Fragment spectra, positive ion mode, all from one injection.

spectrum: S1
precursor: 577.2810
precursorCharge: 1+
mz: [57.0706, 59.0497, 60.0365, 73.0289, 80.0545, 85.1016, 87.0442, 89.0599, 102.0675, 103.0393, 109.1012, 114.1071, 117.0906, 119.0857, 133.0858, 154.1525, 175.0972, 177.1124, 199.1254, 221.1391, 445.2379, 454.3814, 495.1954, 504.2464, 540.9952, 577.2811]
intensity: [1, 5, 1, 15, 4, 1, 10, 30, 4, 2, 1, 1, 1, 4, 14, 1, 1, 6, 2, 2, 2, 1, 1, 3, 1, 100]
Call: Tentative formulas, best first: C34H41O8+ (82% of fragment height). Small ions: 119.0857 C9H11+, 103.0393 C4H7O3+, 89.0599 C4H9O2+, 87.0442 C4H7O2+, 73.0289 C3H5O2+, 59.0497 C3H7O+. Commonly read as 89.0599 (polyethylene glycol unit), though other structures fit. Retention 5.8 min.

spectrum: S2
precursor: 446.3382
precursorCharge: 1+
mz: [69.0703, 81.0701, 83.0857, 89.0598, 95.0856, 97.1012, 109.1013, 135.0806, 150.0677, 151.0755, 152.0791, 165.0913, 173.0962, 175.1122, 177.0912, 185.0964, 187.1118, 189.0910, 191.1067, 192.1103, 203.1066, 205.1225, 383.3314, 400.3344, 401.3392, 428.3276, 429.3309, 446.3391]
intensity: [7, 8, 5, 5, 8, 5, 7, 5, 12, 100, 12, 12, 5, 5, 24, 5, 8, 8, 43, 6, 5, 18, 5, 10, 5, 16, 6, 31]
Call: Tentative formulas, best first: C26H44N3O3+ (88% of fragment height). Top candidate: [M+H]+ of C26H43N3O3. Assuming C26H44N3O3+: main product ions: 428.3276 C26H42N3O2+, 400.3344 C25H42N3O+, 205.1225 C13H17O2+, 203.1066 C13H15O2+, 191.1067 C12H15O2+, 189.0910 C12H13O2+, 187.1118 C13H15O+, 185.0964 C13H13O+, 177.0912 C11H13O2+, 175.1122 C12H15O+, 173.0962 C12H13O+, 165.0913 C10H13O2+, 151.0755 C9H11O2+, 135.0806 C9H11O+, 109.1013 C8H13+, 97.1012 C7H13+, 95.0856 C7H11+, 83.0857 C6H11+, 81.0701 C6H9+, 69.0703 C5H9+. Precursor loses H2O to 428.3276, CH2O2 to 400.3344. Retention 5.9 min.

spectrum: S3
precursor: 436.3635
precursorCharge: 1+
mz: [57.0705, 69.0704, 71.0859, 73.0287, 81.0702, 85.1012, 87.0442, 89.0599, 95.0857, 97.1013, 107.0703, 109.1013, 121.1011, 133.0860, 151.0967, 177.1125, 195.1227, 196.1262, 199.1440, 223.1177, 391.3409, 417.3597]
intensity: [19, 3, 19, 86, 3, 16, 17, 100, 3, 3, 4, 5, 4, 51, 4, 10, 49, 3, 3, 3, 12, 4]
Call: C23H50NO6+; most likely C23H46O6 as [M+NH4]+. No structure assigned. Likely class: Carboxylic acids and derivatives. Estimated probability 0.89. Retention 5.8 min.
Chance of each structure for C23H46O6 [M+NH4]+: 0.21 CCCCCCCCCCCCCCOCCOCCOCCOCCOC=O (in silico); 0.79 not listed
Assigned peaks: m/z 57.0705 C4H9+; m/z 71.0859 C5H11+; m/z 73.0287 C3H5O2+; m/z 85.1012 C6H13+; m/z 87.0442 C4H7O2+; m/z 109.1013 C8H13+; m/z 151.0967 C6H15O4+; m/z 195.1227 C8H19O5+; m/z 391.3409 C22H47O5+ loss of CH3NO

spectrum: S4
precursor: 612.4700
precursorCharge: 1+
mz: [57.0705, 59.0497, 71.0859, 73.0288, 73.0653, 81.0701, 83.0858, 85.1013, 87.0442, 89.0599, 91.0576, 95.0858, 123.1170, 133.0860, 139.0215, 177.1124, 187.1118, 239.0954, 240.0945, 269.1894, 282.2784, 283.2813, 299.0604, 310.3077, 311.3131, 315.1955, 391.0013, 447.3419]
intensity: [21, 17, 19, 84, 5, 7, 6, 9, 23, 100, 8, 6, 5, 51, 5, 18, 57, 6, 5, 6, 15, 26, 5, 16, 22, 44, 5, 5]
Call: C31H66NO10+; most likely C31H62O10 as [M+NH4]+. No structure assigned. A better scan would help confirm this. Estimated probability 0.86. Retention 5.8 min.
Assigned peaks: m/z 57.0705 C4H9+; m/z 59.0497 C3H7O+; m/z 71.0859 C5H11+; m/z 73.0288 C3H5O2+; m/z 73.0653 C4H9O+; m/z 81.0701 C6H9+; m/z 83.0858 C6H11+; m/z 85.1013 C6H13+; m/z 87.0442 C4H7O2+; m/z 89.0599 C4H9O2+; m/z 95.0858 C7H11+; m/z 123.1170 C9H15+; m/z 133.0860 C6H13O3+; m/z 177.1124 C8H17O4+; m/z 187.1118 C13H15O+; m/z 269.1894 C19H25O+; m/z 282.2784 C18H36NO+; m/z 315.1955 C20H27O3+

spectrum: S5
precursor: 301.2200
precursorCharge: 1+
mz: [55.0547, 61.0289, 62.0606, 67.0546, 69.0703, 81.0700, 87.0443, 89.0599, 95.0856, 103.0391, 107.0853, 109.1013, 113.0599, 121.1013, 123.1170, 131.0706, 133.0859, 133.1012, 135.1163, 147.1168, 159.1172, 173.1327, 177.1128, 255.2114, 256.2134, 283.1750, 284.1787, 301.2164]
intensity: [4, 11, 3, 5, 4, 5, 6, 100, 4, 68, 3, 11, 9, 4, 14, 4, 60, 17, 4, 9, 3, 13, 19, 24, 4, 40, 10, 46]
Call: Small ions: 123.1170 C9H15+, 109.1013 C8H13+, 89.0599 C4H9O2+, 87.0443 C4H7O2+, 81.0700 C6H9+, 61.0289 C2H5O2+. Commonly read as 89.0599 (polyethylene glycol unit), though other structures fit. Retention 5.8 min.

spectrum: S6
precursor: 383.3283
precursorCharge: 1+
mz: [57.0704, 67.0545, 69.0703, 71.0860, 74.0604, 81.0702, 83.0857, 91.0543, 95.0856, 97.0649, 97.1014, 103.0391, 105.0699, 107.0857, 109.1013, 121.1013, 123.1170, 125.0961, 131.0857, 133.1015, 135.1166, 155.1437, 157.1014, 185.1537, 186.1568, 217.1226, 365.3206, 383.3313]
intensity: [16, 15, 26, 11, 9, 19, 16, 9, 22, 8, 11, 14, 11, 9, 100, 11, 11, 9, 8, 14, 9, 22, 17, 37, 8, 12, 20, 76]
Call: Best ion formula, uncertain: C27H43O+. A better scan would help confirm this. Estimated probability 0.84. Retention 5.8 min.
Chance of each structure: 0.08 alfacalcidol, C=C1C(=CC=C2CCCC3(C)C2CCC3C(C)CCCC(C)C)CC(O)CC1O as [M+H-H2O]+; 0.06 20,22-dihydroxycholesterol, CC(C)CCC(O)C(C)(O)C1CCC2C3CC=C4CC(O)CCC4(C)C3CCC21C as [M+H-2H2O]+; 0.03 cholestan-6-oxo-3,5-diol (LMST01010126), CC(C)CCCC(C)C1CCC2C3CC(=O)C4(O)CC(O)CCC4(C)C3CCC12C as [M+H-2H2O]+; 0.03 CC(C)CCCC(C)C1CCC2C3C(CCC12C)C1(C)CCC(O)CC1=CC3(O)O as [M+H-2H2O]+; 0.80 not listed
Assigned peaks: m/z 57.0704 C4H9+; m/z 67.0545 C5H7+; m/z 69.0703 C5H9+; m/z 71.0860 C5H11+; m/z 81.0702 C6H9+; m/z 83.0857 C6H11+; m/z 91.0543 C7H7+; m/z 95.0856 C7H11+; m/z 97.0649 C6H9O+; m/z 97.1014 C7H13+; m/z 105.0699 C8H9+; m/z 107.0857 C8H11+; m/z 109.1013 C8H13+; m/z 123.1170 C9H15+; m/z 125.0961 C8H13O+; m/z 131.0857 C10H11+; m/z 133.1015 C10H13+; m/z 135.1166 C10H15+; m/z 155.1437 C10H19O+; m/z 157.1014 C12H13+; m/z 365.3206 C27H41+ loss of H2O; m/z 383.3313 precursor

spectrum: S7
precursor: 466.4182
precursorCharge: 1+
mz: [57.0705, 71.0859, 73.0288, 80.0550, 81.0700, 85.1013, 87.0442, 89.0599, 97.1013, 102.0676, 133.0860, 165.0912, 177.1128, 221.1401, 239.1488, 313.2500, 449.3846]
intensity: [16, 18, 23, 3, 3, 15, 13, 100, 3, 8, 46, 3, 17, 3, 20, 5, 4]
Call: Small ions: 89.0599 C4H9O2+, 87.0442 C4H7O2+, 85.1013 C6H13+, 73.0288 C3H5O2+, 71.0859 C5H11+, 57.0705 C4H9+. Commonly read as 89.0599 (polyethylene glycol unit), though other structures fit. Retention 5.8 min.

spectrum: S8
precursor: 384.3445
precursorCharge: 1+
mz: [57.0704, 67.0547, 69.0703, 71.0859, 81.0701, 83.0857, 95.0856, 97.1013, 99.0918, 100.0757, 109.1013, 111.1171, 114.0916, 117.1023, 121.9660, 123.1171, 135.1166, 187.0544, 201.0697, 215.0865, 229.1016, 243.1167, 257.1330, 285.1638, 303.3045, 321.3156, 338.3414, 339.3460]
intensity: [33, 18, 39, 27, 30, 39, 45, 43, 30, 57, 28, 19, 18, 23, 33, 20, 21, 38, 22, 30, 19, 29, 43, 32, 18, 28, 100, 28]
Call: C23H46NO3+; most likely C23H45NO3 as [M+H]+. No structure assigned. A better scan would help confirm this. Estimated probability 0.86. Retention 5.8 min.
Chance of each structure for C23H45NO3 [M+H]+: 0.19 23-amino-23-oxotricosanoic acid, NC(=O)CCCCCCCCCCCCCCCCCCCCCC(=O)O; 0.81 not listed
Assigned peaks: m/z 57.0704 C4H9+; m/z 67.0547 C5H7+; m/z 69.0703 C5H9+; m/z 71.0859 C5H11+; m/z 81.0701 C6H9+; m/z 83.0857 C6H11+; m/z 95.0856 C7H11+; m/z 97.1013 C7H13+; m/z 100.0757 C5H10NO+; m/z 109.1013 C8H13+; m/z 111.1171 C8H15+; m/z 114.0916 C6H12NO+; m/z 123.1171 C9H15+; m/z 135.1166 C10H15+; m/z 303.3045 C22H39+ loss of CH7NO3; m/z 321.3156 C22H41O+ loss of CH5NO2; m/z 338.3414 C22H44NO+ loss of CH2O2

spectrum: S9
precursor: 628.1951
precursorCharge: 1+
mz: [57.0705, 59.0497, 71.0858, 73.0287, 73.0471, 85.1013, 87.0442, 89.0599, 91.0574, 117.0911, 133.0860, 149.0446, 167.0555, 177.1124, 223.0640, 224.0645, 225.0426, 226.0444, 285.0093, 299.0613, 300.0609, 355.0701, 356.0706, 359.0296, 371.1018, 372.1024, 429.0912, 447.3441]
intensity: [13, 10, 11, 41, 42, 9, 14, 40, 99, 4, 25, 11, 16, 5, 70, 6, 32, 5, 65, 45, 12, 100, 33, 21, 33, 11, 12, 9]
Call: Likely siloxane background ion. Estimated probability 0.95. Retention 5.8 min.

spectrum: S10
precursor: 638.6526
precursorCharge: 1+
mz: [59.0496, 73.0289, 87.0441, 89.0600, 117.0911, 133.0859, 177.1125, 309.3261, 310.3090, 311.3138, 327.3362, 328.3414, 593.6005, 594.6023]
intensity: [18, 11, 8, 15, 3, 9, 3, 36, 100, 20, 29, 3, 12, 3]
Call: Tentative formulas, best first: C40H84N3O2+ (76% of fragment height). Small ions: 89.0600 C4H9O2+, 87.0441 C4H7O2+, 73.0289 C3H5O2+, 59.0496 C3H7O+. Commonly read as 89.0600 (polyethylene glycol unit), though other structures fit. Retention 5.8 min.

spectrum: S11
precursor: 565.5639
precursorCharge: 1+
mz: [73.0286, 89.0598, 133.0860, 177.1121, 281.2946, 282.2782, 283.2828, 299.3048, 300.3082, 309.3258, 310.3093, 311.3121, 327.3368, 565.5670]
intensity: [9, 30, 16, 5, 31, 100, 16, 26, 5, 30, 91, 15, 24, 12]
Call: [M+H]+ of C36H72N2O2; probably N-[2-(hexadecanoylamino)ethyl]octadecanamide, CCCCCCCCCCCCCCCCCC(=O)NCCNC(=O)CCCCCCCCCCCCCCC or a near isomer. Estimated probability 0.72. Retention 5.8 min.
Chance of each structure for C36H72N2O2 [M+H]+: 0.72 N-[2-(hexadecanoylamino)ethyl]octadecanamide, CCCCCCCCCCCCCCCCCC(=O)NCCNC(=O)CCCCCCCCCCCCCCC; 0.28 not listed
Assigned peaks: m/z 73.0286 C3H5O2+; m/z 281.2946 C18H37N2+; m/z 282.2782 C18H36NO+; m/z 299.3048 C18H39N2O+; m/z 309.3258 C20H41N2+; m/z 310.3093 C20H40NO+; m/z 327.3368 C20H43N2O+; m/z 565.5670 precursor

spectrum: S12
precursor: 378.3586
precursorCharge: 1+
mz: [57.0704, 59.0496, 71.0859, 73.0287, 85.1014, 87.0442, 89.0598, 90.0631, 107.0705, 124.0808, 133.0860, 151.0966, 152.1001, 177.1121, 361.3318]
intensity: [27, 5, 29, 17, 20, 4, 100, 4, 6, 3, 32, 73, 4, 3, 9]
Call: Tentatively 2-[2-(2-pentadecoxyethoxy)ethoxy]ethanol, CCCCCCCCCCCCCCCOCCOCCOCCO or a related isomer (C21H44O4, [M+NH4]+). Likely class: Organooxygen compounds. Estimated probability 0.63. Retention 5.8 min.
Chance of each structure for C21H44O4 [M+NH4]+: 0.63 2-[2-(2-pentadecoxyethoxy)ethoxy]ethanol, CCCCCCCCCCCCCCCOCCOCCOCCO; 0.37 not listed
Assigned peaks: m/z 57.0704 C4H9+; m/z 59.0496 C3H7O+; m/z 71.0859 C5H11+; m/z 73.0287 C3H5O2+; m/z 85.1014 C6H13+; m/z 87.0442 C4H7O2+; m/z 107.0705 C4H11O3+; m/z 151.0966 C6H15O4+; m/z 361.3318 C21H45O4+ loss of NH3

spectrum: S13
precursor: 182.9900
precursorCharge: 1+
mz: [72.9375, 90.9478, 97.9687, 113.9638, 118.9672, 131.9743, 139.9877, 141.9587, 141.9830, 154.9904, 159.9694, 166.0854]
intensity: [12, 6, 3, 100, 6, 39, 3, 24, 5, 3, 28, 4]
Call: Likely inorganic or metal-containing ion. Estimated probability 0.80. Retention 5.8 min.

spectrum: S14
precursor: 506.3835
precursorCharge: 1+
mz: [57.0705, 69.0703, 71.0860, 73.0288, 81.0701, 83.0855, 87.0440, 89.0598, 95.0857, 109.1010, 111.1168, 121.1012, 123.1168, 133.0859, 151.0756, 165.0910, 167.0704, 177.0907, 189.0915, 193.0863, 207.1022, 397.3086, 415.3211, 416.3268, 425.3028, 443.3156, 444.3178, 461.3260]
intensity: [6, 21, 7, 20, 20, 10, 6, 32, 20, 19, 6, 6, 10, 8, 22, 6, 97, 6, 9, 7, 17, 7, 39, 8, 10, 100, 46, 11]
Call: Best ion formula, uncertain: C30H52NO5+. Estimated probability 0.78. Retention 5.9 min.
Assigned peaks: m/z 57.0705 C4H9+; m/z 69.0703 C5H9+; m/z 71.0860 C5H11+; m/z 73.0288 C3H5O2+; m/z 81.0701 C6H9+; m/z 83.0855 C6H11+; m/z 87.0440 C4H7O2+; m/z 95.0857 C7H11+; m/z 109.1010 C8H13+; m/z 111.1168 C8H15+; m/z 123.1168 C9H15+; m/z 151.0756 C9H11O2+; m/z 165.0910 C10H13O2+; m/z 167.0704 C9H11O3+; m/z 177.0907 C11H13O2+; m/z 189.0915 C12H13O2+; m/z 193.0863 C11H13O3+; m/z 207.1022 C12H15O3+; m/z 397.3086 C27H41O2+; m/z 415.3211 C27H43O3+ loss of C3H9NO2; m/z 425.3028 C28H41O3+ loss of C2H11NO2; m/z 443.3156 C28H43O4+ loss of C2H9NO; m/z 461.3260 C28H45O5+ loss of C2H7N

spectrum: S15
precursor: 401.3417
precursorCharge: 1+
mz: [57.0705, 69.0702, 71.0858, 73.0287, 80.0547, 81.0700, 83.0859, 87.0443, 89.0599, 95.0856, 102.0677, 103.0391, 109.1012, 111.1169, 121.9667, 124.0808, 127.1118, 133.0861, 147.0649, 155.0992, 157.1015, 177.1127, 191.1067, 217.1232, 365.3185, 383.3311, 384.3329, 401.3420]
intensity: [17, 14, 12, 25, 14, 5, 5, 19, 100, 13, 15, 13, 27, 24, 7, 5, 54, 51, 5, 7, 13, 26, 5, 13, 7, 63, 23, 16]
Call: C27H45O2+; most likely C27H44O2 as [M+H]+. No structure assigned. Estimated probability 0.80. Retention 5.9 min.
Chance of each structure for C27H44O2 [M+H]+: 0.08 7-Oxocholesterol, CC(C)CCCC(C)C1CCC2C3C(=O)C=C4CC(O)CCC4(C)C3CCC12C; 0.06 CC(C)CCCC(C)C1CCC2C3CCC4CC(=O)C(=O)CC4(C)C3CCC12C; 0.04 24-oxocholesterol (LMST01010133), CC(C)C(=O)CCC(C)C1CCC2C3CC=C4CC(O)CCC4(C)C3CCC12C; 0.04 Calcidiol, C=C1CCC(O)CC1=CC=C1CCCC2(C)C1CCC2C(C)CCCC(C)(C)O; 0.03 Colestolone, CC(C)CCCC(C)C1CC(=O)C2=C3CCC4CC(O)CCC4(C)C3CCC21C; 0.75 not listed
Assigned peaks: m/z 57.0705 C4H9+; m/z 69.0702 C5H9+; m/z 71.0858 C5H11+; m/z 73.0287 C3H5O2+; m/z 81.0700 C6H9+; m/z 83.0859 C6H11+; m/z 87.0443 C4H7O2+; m/z 95.0856 C7H11+; m/z 109.1012 C8H13+; m/z 111.1169 C8H15+; m/z 127.1118 C8H15O+; m/z 157.1015 C12H13+; m/z 191.1067 C12H15O2+; m/z 217.1232 C14H17O2+; m/z 365.3185 C27H41+ loss of 2 H2O; m/z 383.3311 C27H43O+ loss of H2O; m/z 401.3420 precursor

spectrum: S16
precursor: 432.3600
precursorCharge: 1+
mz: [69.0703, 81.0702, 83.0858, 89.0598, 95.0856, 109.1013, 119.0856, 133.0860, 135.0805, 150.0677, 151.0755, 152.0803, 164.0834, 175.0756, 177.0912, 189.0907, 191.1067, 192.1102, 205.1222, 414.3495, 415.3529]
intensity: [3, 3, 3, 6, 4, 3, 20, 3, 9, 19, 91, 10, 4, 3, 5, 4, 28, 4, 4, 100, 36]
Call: Precursor loses H2O to 414.3495. Small ions: 119.0856 C9H11+, 89.0598 C4H9O2+. Retention 5.8 min.

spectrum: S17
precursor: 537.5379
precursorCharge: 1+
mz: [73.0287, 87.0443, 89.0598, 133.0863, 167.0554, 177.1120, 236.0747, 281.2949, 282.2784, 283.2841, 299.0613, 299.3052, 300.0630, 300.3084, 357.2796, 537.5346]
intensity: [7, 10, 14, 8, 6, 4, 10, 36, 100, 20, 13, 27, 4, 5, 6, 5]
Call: Tentatively N-[2-(hexadecanoylamino)ethyl]hexadecanamide, CCCCCCCCCCCCCCCC(=O)NCCNC(=O)CCCCCCCCCCCCCCC or a related isomer (C34H68N2O2, [M+H]+). Likely class: Fatty Acyls. Estimated probability 0.63. Retention 5.8 min.
Chance of each structure for C34H68N2O2 [M+H]+: 0.63 N-[2-(hexadecanoylamino)ethyl]hexadecanamide, CCCCCCCCCCCCCCCC(=O)NCCNC(=O)CCCCCCCCCCCCCCC; 0.37 not listed
Assigned peaks: m/z 73.0287 C3H5O2+; m/z 87.0443 C4H7O2+; m/z 281.2949 C18H37N2+; m/z 282.2784 C18H36NO+; m/z 299.3052 C18H39N2O+; m/z 537.5346 precursor

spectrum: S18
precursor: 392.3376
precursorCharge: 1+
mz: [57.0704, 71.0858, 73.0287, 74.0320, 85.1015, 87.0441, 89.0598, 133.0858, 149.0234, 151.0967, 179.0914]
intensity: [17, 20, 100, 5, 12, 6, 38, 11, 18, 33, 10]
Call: C21H46NO5+; most likely C21H42O5 as [M+NH4]+. No structure assigned. Estimated probability 0.77. Retention 5.8 min.
Chance of each structure for C21H42O5 [M+NH4]+: 0.19 CCCCCCCCCCCCCCOCCOCCOCCOC=O (in silico); 0.81 not listed
Assigned peaks: m/z 57.0704 C4H9+; m/z 71.0858 C5H11+; m/z 73.0287 C3H5O2+; m/z 85.1015 C6H13+; m/z 87.0441 C4H7O2+; m/z 151.0967 C6H15O4+; m/z 179.0914 C7H15O5+

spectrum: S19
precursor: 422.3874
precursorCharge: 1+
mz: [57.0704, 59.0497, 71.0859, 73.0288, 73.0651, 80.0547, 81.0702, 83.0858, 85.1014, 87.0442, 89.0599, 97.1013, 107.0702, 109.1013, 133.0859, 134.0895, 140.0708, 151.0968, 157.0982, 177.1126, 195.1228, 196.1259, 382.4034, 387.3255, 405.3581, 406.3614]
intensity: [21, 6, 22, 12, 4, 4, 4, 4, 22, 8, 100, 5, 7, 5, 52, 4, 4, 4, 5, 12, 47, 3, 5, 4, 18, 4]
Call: Small ions: 109.1013 C8H13+, 107.0702 C4H11O3+, 97.1013 C7H13+, 89.0599 C4H9O2+, 87.0442 C4H7O2+, 85.1014 C6H13+, 73.0288 C3H5O2+, 71.0859 C5H11+, 59.0497 C3H7O+, 57.0704 C4H9+. Commonly read as 89.0599 (polyethylene glycol unit), though other structures fit. Retention 5.8 min.

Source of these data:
Species: Rattus norvegicus
Mass spectrometer: Q Exactive
Study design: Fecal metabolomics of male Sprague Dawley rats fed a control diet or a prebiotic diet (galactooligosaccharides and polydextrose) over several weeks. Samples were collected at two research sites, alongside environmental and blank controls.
Material: feces
Dataset: ONR RatStudy
Accession: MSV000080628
